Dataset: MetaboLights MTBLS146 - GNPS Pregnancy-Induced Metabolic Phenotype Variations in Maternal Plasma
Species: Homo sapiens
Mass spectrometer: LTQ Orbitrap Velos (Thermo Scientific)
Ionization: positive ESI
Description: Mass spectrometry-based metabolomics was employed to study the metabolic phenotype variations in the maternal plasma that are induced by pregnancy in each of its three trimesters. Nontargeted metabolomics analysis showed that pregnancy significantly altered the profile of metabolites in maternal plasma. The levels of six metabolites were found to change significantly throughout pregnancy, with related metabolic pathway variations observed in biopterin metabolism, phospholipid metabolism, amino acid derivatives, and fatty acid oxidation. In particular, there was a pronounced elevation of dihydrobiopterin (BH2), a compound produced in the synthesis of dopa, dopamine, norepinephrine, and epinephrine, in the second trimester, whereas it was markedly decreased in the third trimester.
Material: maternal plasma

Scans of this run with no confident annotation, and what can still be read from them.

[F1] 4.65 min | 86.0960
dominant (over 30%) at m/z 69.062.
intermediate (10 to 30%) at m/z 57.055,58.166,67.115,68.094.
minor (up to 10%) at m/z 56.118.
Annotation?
Tentative composition C5H12N+. This scan alone may not settle the call. Some main peaks are unassigned, so the spectrum may be mixed.

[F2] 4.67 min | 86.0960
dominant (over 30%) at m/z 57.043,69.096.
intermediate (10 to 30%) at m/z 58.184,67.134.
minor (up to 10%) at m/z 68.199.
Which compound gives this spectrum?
Tentative composition C5H12N+. This scan alone may not settle the call. Some main peaks are unassigned, so the spectrum may be mixed.

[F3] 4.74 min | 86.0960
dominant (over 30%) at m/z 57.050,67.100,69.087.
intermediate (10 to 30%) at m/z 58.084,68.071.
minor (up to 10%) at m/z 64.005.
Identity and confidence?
Tentative composition C5H12N+. This scan alone may not settle the call. Some main peaks are unassigned, so the spectrum may be mixed.

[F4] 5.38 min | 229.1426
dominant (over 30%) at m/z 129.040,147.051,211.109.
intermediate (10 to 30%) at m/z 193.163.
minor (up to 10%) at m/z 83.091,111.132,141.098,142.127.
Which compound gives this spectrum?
Tentative composition C12H21O4+. This scan alone may not settle the call. Some main peaks are unassigned, so the spectrum may be mixed.

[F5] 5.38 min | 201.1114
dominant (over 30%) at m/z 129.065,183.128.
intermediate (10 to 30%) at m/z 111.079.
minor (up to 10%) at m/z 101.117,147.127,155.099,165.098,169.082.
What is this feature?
Tentative composition C10H17O4+. This scan alone may not settle the call. Some main peaks are unassigned, so the spectrum may be mixed.

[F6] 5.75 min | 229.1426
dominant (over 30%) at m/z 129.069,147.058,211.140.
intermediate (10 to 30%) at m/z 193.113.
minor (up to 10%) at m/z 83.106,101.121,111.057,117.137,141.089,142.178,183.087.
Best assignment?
Tentative composition C12H21O4+. This scan alone may not settle the call. Some main peaks are unassigned, so the spectrum may be mixed.

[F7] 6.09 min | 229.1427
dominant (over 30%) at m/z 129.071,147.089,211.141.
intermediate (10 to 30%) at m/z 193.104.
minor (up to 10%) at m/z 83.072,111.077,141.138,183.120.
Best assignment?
Tentative composition C12H21O4+. This scan alone may not settle the call. Some main peaks are unassigned, so the spectrum may be mixed.

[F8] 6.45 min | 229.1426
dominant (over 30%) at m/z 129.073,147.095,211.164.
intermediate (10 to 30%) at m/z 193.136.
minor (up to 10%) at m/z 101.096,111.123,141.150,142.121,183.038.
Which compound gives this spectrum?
The ion is C12H21O4+. This scan alone may not settle the call. Some main peaks are unassigned, so the spectrum may be mixed.

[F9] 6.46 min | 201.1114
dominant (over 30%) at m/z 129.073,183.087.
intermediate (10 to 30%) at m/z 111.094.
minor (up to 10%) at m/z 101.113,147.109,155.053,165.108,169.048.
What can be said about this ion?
Tentative composition C10H17O4+. This scan alone may not settle the call. Some main peaks are unassigned, so the spectrum may be mixed.

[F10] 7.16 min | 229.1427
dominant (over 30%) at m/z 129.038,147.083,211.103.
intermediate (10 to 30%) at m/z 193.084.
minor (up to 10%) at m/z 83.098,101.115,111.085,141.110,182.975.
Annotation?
Tentative composition C12H21O4+. This scan alone may not settle the call. Some main peaks are unassigned, so the spectrum may be mixed.

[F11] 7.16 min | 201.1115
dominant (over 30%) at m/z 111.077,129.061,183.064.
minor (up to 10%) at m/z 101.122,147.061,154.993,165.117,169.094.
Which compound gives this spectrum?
Tentative composition C10H17O4+. This scan alone may not settle the call. Some main peaks are unassigned, so the spectrum may be mixed.

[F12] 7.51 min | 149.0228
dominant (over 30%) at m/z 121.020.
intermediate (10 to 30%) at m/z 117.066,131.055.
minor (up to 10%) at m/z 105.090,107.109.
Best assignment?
Tentative composition C8H5O3+. This scan alone may not settle the call. Some main peaks are unassigned, so the spectrum may be mixed.

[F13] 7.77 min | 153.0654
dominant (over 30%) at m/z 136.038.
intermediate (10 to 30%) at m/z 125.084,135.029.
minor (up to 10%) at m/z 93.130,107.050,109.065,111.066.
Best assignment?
[M+H]+ of C7H8N2O2; best candidate, uncertain: N1-Methyl-4-pyridone-3-carboxamide, Cn1ccc(=O)c(C(N)=O)c1.
Structure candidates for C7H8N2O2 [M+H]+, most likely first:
- N1-Methyl-4-pyridone-3-carboxamide, Cn1ccc(=O)c(C(N)=O)c1 56%
- none of these 44%
Peaks:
- 136.038: C7H6NO2+

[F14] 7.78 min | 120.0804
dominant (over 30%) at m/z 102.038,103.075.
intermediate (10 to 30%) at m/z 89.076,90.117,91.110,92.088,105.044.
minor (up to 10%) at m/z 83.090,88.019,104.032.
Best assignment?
Tentative composition C8H10N+. This scan alone may not settle the call. Some main peaks are unassigned, so the spectrum may be mixed.

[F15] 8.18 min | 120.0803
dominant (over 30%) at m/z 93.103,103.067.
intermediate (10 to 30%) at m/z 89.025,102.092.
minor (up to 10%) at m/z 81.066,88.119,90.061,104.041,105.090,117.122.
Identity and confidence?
Tentative composition C8H10N+. This scan alone may not settle the call. Some main peaks are unassigned, so the spectrum may be mixed.

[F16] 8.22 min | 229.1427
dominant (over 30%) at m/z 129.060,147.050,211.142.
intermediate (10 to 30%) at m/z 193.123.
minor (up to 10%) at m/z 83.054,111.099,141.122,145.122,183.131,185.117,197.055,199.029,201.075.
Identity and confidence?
Tentative composition C12H21O4+. This scan alone may not settle the call. Some main peaks are unassigned, so the spectrum may be mixed.
